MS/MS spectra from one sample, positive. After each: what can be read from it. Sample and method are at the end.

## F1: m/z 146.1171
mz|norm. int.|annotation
146.1169|325|C7H16NO2+ (precursor)
144.1017|150|
88.0471|52|
87.0440|1000|C4H7O2+ loss of C3H9N
86.0962|73|C5H12N+ loss of C2H4O2
84.9594|94|
84.0804|128|C5H10N+ loss of C2H6O2
84.0445|57|C4H6NO+ loss of C3H10O
Result: [M]+ of C7H16NO2; best candidate, uncertain: Acetylcholine, CC(=O)OCC[N+](C)(C)C. Retention time: 0.3 min.
Possible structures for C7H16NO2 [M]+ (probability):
Acetylcholine, CC(=O)OCC[N+](C)(C)C (0.57)
Deoxycarnitine, C[N+](C)(C)CCCC(=O)O (0.09)
something else (0.34)

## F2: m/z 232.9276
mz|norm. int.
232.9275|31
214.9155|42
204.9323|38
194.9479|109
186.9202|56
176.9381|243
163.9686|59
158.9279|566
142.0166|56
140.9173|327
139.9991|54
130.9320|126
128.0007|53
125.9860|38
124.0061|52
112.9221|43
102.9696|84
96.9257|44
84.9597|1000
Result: Reads as inorganic or metal-containing ion. Retention time: 0.2 min.

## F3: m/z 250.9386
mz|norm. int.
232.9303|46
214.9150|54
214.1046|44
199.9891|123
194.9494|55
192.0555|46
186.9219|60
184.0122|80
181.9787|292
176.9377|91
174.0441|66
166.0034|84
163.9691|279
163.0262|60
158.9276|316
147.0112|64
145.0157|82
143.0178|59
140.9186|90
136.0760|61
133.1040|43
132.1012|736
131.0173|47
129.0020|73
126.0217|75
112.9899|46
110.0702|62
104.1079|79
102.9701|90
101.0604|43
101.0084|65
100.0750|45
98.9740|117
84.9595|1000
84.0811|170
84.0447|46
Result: No formula scored well. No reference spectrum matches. Retention time: 0.2 min.

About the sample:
Organism: Acinonyx jubatus
Acquired on: maXis
Sample metadata: treatment: diet change to new meat diet; material: feces; time: Pre-transition; method: C18 positive ESI maXis; health: healthy
Project: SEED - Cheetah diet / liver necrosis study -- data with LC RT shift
